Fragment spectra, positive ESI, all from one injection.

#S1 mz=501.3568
95.086   9% C7H11+; 147.116   9% C11H15+; 149.133   10% C11H17+; 163.148   13% C12H19+; 173.132   13% C13H17+; 175.148   81% C13H19+; 177.164   20% C13H21+; 187.148   18% C14H19+; 189.164   23% C14H21+; 201.163   16% C15H21+; 203.179   100% C15H23+; 233.153   16% C15H21O2+; 235.169   99% C15H23O2+; 247.169   11% C16H23O2+; 249.185   21% C16H25O2+; 251.164   14% C15H23O3+; 377.320   12% C28H41+; 395.331   22% C28H43O+; 405.314   10% C29H41O+; 423.325   24% C29H43O2+; 437.342   36% C30H45O2+; 455.353   31% C30H47O3+
Annotation: Tentatively Pisonolic acid, COC(=O)C1(C)C(O)CCC2(C)C1CCC1(C)C2CC=C2C3CC(C)(C)CCC3(C(=O)O)CCC21C or a related isomer (C31H48O5, [M+H]+). Likely class: Prenol lipids. RT = 7.5 min

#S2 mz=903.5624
81.070   5% C6H9+; 184.073   7%; 503.244   9%; 521.253   4%; 531.240   6%; 537.251   31% C32H33N4O4+; 538.257   21%; 547.236   12% C33H31N4O4+; 564.231   6%; 565.244   28% C33H33N4O5+; 575.231   5% C34H31N4O5+; 581.272   9%; 591.259   7% C35H35N4O5+; 597.271   13% C34H37N4O6+; 606.248   11% C37H36NO7+; 607.255   30% C35H35N4O6+; 609.264   7%; 624.249   12%; 625.265   100% C35H37N4O7+; 885.552   12% C55H73N4O6+; 903.555   33% C55H75N4O7+ (precursor)
Annotation: Tentatively C=Cc1c(C)c2cc3nc(c4c5nc(cc6[nH]c(cc1[nH]2)c(C)c6CC)C(C)=C5C(=O)OC4(O)C(=O)OC)C(CCC(=O)OCC=C(C)CCCC(C)CCCC(C)CCCC(C)C)C3C or a related isomer (C55H74N4O7, [M+H]+). Likely class: Tetrapyrroles and derivatives. RT = 7.6 min.
Possible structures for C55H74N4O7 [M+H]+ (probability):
C=Cc1c(C)c2cc3nc(c4c5nc(cc6[nH]c(cc1[nH]2)c(C)c6CC)C(C)=C5C(=O)OC4(O)C(=O)OC)C(CCC(=O)OCC=C(C)CCCC(C)CCCC(C)CCCC(C)C)C3C: 0.60
none of these: 0.40

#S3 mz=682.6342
60.045   52% C2H6NO+; 81.070   8% C6H9+; 83.086   8% C6H11+; 89.060   11%; 93.070   6% C7H9+; 95.086   10% C7H11+; 109.101   8% C8H13+; 119.086   7% C9H11+; 121.101   7% C9H13+; 133.086   8%; 245.226   11% C18H29+; 248.237   9% C17H30N+; 250.253   7% C17H32N+; 262.253   100% C18H32N+; 263.237   11% C18H31O+; 280.263   54% C18H34NO+; 298.274   26% C18H36NO2+; 384.386   9% C24H50NO2+; 502.462   14%; 646.612   19% C42H80NO3+; 664.623   79% C42H82NO4+; 682.637   7% C42H84NO5+ (precursor)
Annotation: Likely formula C42H83NO5 ([M+H]+, ion C42H84NO5+). RT = 7.6 min

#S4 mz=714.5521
233.226   5% C17H29+; 250.253   8% C17H32N+; 262.253   100% C18H32N+; 272.258   6% C16H34NO2+; 280.263   8% C18H34NO+; 504.477   5% C33H62NO2+; 516.477   24% C34H62NO2+; 518.493   5% C34H64NO2+; 534.488   15% C34H64NO3+
Annotation: Tentatively the lipid HexCer 34:2;O3 (C40H75NO9, [M+H]+). RT = 7.6 min

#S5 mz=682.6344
60.045   63% C2H6NO+; 67.055   6% C5H7+; 81.070   8% C6H9+; 83.086   7% C6H11+; 89.060   6%; 95.086   12% C7H11+; 97.102   6% C7H13+; 109.102   8% C8H13+; 119.086   8% C9H11+; 121.101   8% C9H13+; 133.101   7% C10H13+; 245.226   13% C18H29+; 250.253   7% C17H32N+; 262.253   90% C18H32N+; 263.237   15% C18H31O+; 280.263   67% C18H34NO+; 298.274   34% C18H36NO2+; 384.384   10% C24H50NO2+; 502.460   8%; 646.614   27% C42H80NO3+; 664.623   100% C42H82NO4+; 682.635   8% C42H84NO5+ (precursor)
Annotation: Likely formula C42H83NO5 ([M+H]+, ion C42H84NO5+). RT = 7.6 min

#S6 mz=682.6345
60.045   66% C2H6NO+; 81.070   9% C6H9+; 89.060   9%; 95.086   10% C7H11+; 97.102   6% C7H13+; 109.101   7% C8H13+; 119.086   7% C9H11+; 121.101   7% C9H13+; 133.086   8%; 133.101   8% C10H13+; 245.227   13% C18H29+; 250.253   8% C17H32N+; 262.253   100% C18H32N+; 263.237   13% C18H31O+; 280.263   57% C18H34NO+; 298.274   29% C18H36NO2+; 316.284   8% C18H38NO3+; 384.383   10% C24H50NO2+; 502.461   8%; 646.613   24% C42H80NO3+; 664.623   86% C42H82NO4+; 682.634   7% C42H84NO5+ (precursor)
Annotation: Likely formula C42H83NO5 ([M+H]+, ion C42H84NO5+). RT = 7.6 min

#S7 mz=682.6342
60.045   54% C2H6NO+; 81.071   6% C6H9+; 83.086   6% C6H11+; 89.060   9%; 95.086   9% C7H11+; 97.102   7% C7H13+; 109.102   9% C8H13+; 119.086   7% C9H11+; 121.101   7% C9H13+; 133.086   8%; 245.226   13% C18H29+; 248.237   8% C17H30N+; 262.253   100% C18H32N+; 263.237   11% C18H31O+; 280.263   58% C18H34NO+; 298.274   27% C18H36NO2+; 384.382   8% C24H50NO2+; 502.462   11%; 628.600   7%; 646.613   20% C42H80NO3+; 664.623   79% C42H82NO4+; 682.633   7% C42H84NO5+ (precursor)
Annotation: Likely formula C42H83NO5 ([M+H]+, ion C42H84NO5+). RT = 7.6 min

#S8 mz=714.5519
233.227   5% C17H29+; 245.226   4% C18H29+; 250.253   8% C17H32N+; 262.253   100% C18H32N+; 272.258   6% C16H34NO2+; 280.263   10% C18H34NO+; 504.477   4% C33H62NO2+; 516.477   22% C34H62NO2+; 518.492   5% C34H64NO2+; 534.488   15% C34H64NO3+
Annotation: Tentatively the lipid HexCer 34:2;O3 (C40H75NO9, [M+H]+). RT = 7.6 min

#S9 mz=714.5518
233.226   5% C17H29+; 245.226   5% C18H29+; 250.253   8% C17H32N+; 262.253   100% C18H32N+; 272.258   7% C16H34NO2+; 280.263   9% C18H34NO+; 504.477   5% C33H62NO2+; 516.478   23% C34H62NO2+; 518.493   5% C34H64NO2+; 534.488   13% C34H64NO3+
Annotation: Tentatively the lipid HexCer 34:2;O3 (C40H75NO9, [M+H]+). RT = 7.6 min

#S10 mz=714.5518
233.226   5% C17H29+; 245.226   5% C18H29+; 250.253   8% C17H32N+; 262.253   100% C18H32N+; 272.258   6% C16H34NO2+; 280.263   8% C18H34NO+; 504.478   4% C33H62NO2+; 516.477   23% C34H62NO2+; 518.493   5% C34H64NO2+; 534.488   14% C34H64NO3+
Annotation: Tentatively the lipid HexCer 34:2;O3 (C40H75NO9, [M+H]+). RT = 7.6 min

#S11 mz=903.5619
503.243   10%; 521.254   4%; 537.250   30% C32H33N4O4+; 538.257   21%; 547.234   13% C33H31N4O4+; 564.234   5%; 565.245   30% C33H33N4O5+; 575.230   5% C34H31N4O5+; 581.274   5% C34H37N4O5+; 591.259   6% C35H35N4O5+; 593.236   7%; 597.270   14% C34H37N4O6+; 606.247   6% C37H36NO7+; 607.254   37% C35H35N4O6+; 609.268   4%; 624.258   14% C35H36N4O7+•; 625.265   100% C35H37N4O7+; 885.555   13% C55H73N4O6+; 903.556   35% C55H75N4O7+ (precursor)
Annotation: Tentatively C=Cc1c(C)c2cc3nc(c4c5nc(cc6[nH]c(cc1[nH]2)c(C)c6CC)C(C)=C5C(=O)OC4(O)C(=O)OC)C(CCC(=O)OCC=C(C)CCCC(C)CCCC(C)CCCC(C)C)C3C or a related isomer (C55H74N4O7, [M+H]+). Likely class: Tetrapyrroles and derivatives. RT = 7.6 min.
Possible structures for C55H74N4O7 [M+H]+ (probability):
C=Cc1c(C)c2cc3nc(c4c5nc(cc6[nH]c(cc1[nH]2)c(C)c6CC)C(C)=C5C(=O)OC4(O)C(=O)OC)C(CCC(=O)OCC=C(C)CCCC(C)CCCC(C)CCCC(C)C)C3C: 0.60
none of these: 0.40

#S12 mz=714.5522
233.226   5% C17H29+; 245.226   5% C18H29+; 250.253   7% C17H32N+; 262.253   100% C18H32N+; 272.258   6% C16H34NO2+; 280.264   8% C18H34NO+; 504.477   5% C33H62NO2+; 516.477   23% C34H62NO2+; 518.494   5% C34H64NO2+; 534.488   13% C34H64NO3+
Annotation: Tentatively the lipid HexCer 34:2;O3 (C40H75NO9, [M+H]+). RT = 7.5 min

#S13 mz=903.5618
95.086   4% C7H11+; 503.244   7%; 537.249   31% C32H33N4O4+; 538.258   18% C34H36NO5+; 547.236   9% C33H31N4O4+; 564.232   4%; 565.244   29% C33H33N4O5+; 581.270   4%; 591.257   5%; 593.257   4% C37H37O7+; 597.271   12% C34H37N4O6+; 606.242   6%; 607.254   32% C35H35N4O6+; 624.255   17%; 625.265   100% C35H37N4O7+; 885.546   12%; 903.552   32%
Annotation: Tentatively C=Cc1c(C)c2cc3nc(c4c5nc(cc6[nH]c(cc1[nH]2)c(C)c6CC)C(C)=C5C(=O)OC4(O)C(=O)OC)C(CCC(=O)OCC=C(C)CCCC(C)CCCC(C)CCCC(C)C)C3C or a related isomer (C55H74N4O7, [M+H]+). Likely class: Tetrapyrroles and derivatives. RT = 7.6 min.
Possible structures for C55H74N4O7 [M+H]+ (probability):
C=Cc1c(C)c2cc3nc(c4c5nc(cc6[nH]c(cc1[nH]2)c(C)c6CC)C(C)=C5C(=O)OC4(O)C(=O)OC)C(CCC(=O)OCC=C(C)CCCC(C)CCCC(C)CCCC(C)C)C3C: 0.61
none of these: 0.39

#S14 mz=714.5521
233.226   5% C17H29+; 245.226   5% C18H29+; 250.253   7% C17H32N+; 262.253   100% C18H32N+; 272.258   6% C16H34NO2+; 280.263   9% C18H34NO+; 504.478   4% C33H62NO2+; 516.478   23% C34H62NO2+; 518.493   5% C34H64NO2+; 534.488   15% C34H64NO3+
Annotation: Tentatively the lipid HexCer 34:2;O3 (C40H75NO9, [M+H]+). RT = 7.6 min

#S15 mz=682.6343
60.045   45% C2H6NO+; 67.055   5% C5H7+; 81.070   9% C6H9+; 83.086   7% C6H11+; 89.060   9%; 95.086   8% C7H11+; 97.102   5% C7H13+; 107.086   5% C8H11+; 109.101   7% C8H13+; 119.086   6% C9H11+; 133.086   8%; 135.117   6% C10H15+; 245.226   9% C18H29+; 248.237   7% C17H30N+; 262.253   100% C18H32N+; 263.237   10% C18H31O+; 280.263   47% C18H34NO+; 298.274   20% C18H36NO2+; 384.384   9% C24H50NO2+; 502.462   12%; 646.612   16% C42H80NO3+; 664.623   69% C42H82NO4+
Annotation: Likely formula C42H83NO5 ([M+H]+, ion C42H84NO5+). RT = 7.5 min

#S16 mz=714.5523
245.226   5% C18H29+; 250.253   7% C17H32N+; 262.253   100% C18H32N+; 272.259   6% C16H34NO2+; 280.263   9% C18H34NO+; 504.477   4% C33H62NO2+; 516.477   23% C34H62NO2+; 518.494   4% C34H64NO2+; 534.488   14% C34H64NO3+
Annotation: Tentatively the lipid HexCer 34:2;O3 (C40H75NO9, [M+H]+). RT = 7.7 min

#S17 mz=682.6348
60.045   64% C2H6NO+; 81.070   9% C6H9+; 83.086   7% C6H11+; 89.060   6%; 95.086   11% C7H11+; 97.102   6% C7H13+; 109.102   9% C8H13+; 119.086   8% C9H11+; 121.101   8% C9H13+; 133.086   5%; 245.226   13% C18H29+; 250.253   7% C17H32N+; 262.253   98% C18H32N+; 263.237   14% C18H31O+; 280.263   63% C18H34NO+; 298.274   31% C18H36NO2+; 316.284   6% C18H38NO3+; 384.384   14% C24H50NO2+; 502.461   8%; 646.613   27% C42H80NO3+; 664.624   100% C42H82NO4+; 682.629   11% C42H84NO5+ (precursor)
Annotation: Likely formula C42H83NO5 ([M+H]+, ion C42H84NO5+). RT = 7.6 min

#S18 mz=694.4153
109.102   9% C8H13+; 161.132   10% C12H17+; 175.148   10% C13H19+; 177.164   16% C13H21+; 184.073   23% C9H12O4+•; 187.148   19% C14H19+; 189.164   15% C14H21+; 203.180   10% C15H23+; 235.169   11% C15H23O2+; 247.170   12% C16H23O2+; 249.185   11% C16H25O2+; 261.221   10% C18H29O+; 301.217   9% C20H29O2+; 353.269   14% C21H37O4+; 405.316   9% C29H41O+; 423.325   29% C29H43O2+; 437.341   100% C30H45O2+; 439.357   31% C30H47O2+; 441.337   29% C29H45O3+; 451.322   10% C30H43O3+; 465.336   12% C31H45O3+; 483.347   97% C31H47O4+
Annotation: Tentatively COC(=O)C1(C)CCC2(C(=O)O)CCC3(C)C(=CCC4C5(C)CCC(OC6OC(C(=O)O)C(O)C(O)C6O)C(C)(C)C5CCC43C)C2C1 or a related isomer (C37H56O11, [M+NH4]+). RT = 7.5 min

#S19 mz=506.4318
335.269   40% C20H35N2O2+; 352.296   56% C20H38N3O2+; 506.432   100% C30H56N3O3+ (precursor)
Annotation: Ion formula probably C30H56N3O3+. RT = 7.5 min

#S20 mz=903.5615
503.246   6%; 521.253   5%; 537.249   29% C32H33N4O4+; 538.260   19% C34H36NO5+; 547.232   12%; 565.245   27% C33H33N4O5+; 581.276   8% C34H37N4O5+; 591.261   6% C35H35N4O5+; 593.242   8% C34H33N4O6+; 597.271   12% C34H37N4O6+; 606.250   7% C37H36NO7+; 607.254   38% C35H35N4O6+; 609.269   6% C35H37N4O6+; 624.253   16%; 625.265   100% C35H37N4O7+; 885.548   13%; 903.556   45% C55H75N4O7+ (precursor)
Annotation: Tentatively C=Cc1c(C)c2cc3nc(c4c5nc(cc6[nH]c(cc1[nH]2)c(C)c6CC)C(C)=C5C(=O)OC4(O)C(=O)OC)C(CCC(=O)OCC=C(C)CCCC(C)CCCC(C)CCCC(C)C)C3C or a related isomer (C55H74N4O7, [M+H]+). Likely class: Tetrapyrroles and derivatives. RT = 7.6 min.
Possible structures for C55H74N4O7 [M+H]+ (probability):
C=Cc1c(C)c2cc3nc(c4c5nc(cc6[nH]c(cc1[nH]2)c(C)c6CC)C(C)=C5C(=O)OC4(O)C(=O)OC)C(CCC(=O)OCC=C(C)CCCC(C)CCCC(C)CCCC(C)C)C3C: 0.60
none of these: 0.40

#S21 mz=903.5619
503.241   7%; 521.254   6%; 537.250   28% C32H33N4O4+; 538.256   14% C29H36N3O7+; 547.233   11% C33H31N4O4+; 564.234   6%; 565.245   28% C33H33N4O5+; 581.276   8% C34H37N4O5+; 591.259   6% C35H35N4O5+; 593.244   6%; 597.271   12% C34H37N4O6+; 606.245   9%; 607.254   30% C35H35N4O6+; 609.265   6%; 624.253   13%; 625.265   100% C35H37N4O7+; 885.552   10% C55H73N4O6+; 903.558   37% C55H75N4O7+ (precursor)
Annotation: Tentatively C=Cc1c(C)c2cc3nc(c4c5nc(cc6[nH]c(cc1[nH]2)c(C)c6CC)C(C)=C5C(=O)OC4(O)C(=O)OC)C(CCC(=O)OCC=C(C)CCCC(C)CCCC(C)CCCC(C)C)C3C or a related isomer (C55H74N4O7, [M+H]+). Likely class: Tetrapyrroles and derivatives. RT = 7.6 min.
Possible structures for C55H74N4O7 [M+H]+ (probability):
C=Cc1c(C)c2cc3nc(c4c5nc(cc6[nH]c(cc1[nH]2)c(C)c6CC)C(C)=C5C(=O)OC4(O)C(=O)OC)C(CCC(=O)OCC=C(C)CCCC(C)CCCC(C)CCCC(C)C)C3C: 0.61
none of these: 0.39

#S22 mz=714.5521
233.226   4% C17H29+; 245.226   5% C18H29+; 250.253   8% C17H32N+; 262.253   100% C18H32N+; 272.258   6% C16H34NO2+; 280.263   8% C18H34NO+; 504.477   4% C33H62NO2+; 516.477   22% C34H62NO2+; 518.493   4% C34H64NO2+; 534.488   13% C34H64NO3+
Annotation: Tentatively the lipid HexCer 34:2;O3 (C40H75NO9, [M+H]+). RT = 7.5 min

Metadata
Organism: Ctenodon viscidulus
MS platform: Orbitrap Fusion
Study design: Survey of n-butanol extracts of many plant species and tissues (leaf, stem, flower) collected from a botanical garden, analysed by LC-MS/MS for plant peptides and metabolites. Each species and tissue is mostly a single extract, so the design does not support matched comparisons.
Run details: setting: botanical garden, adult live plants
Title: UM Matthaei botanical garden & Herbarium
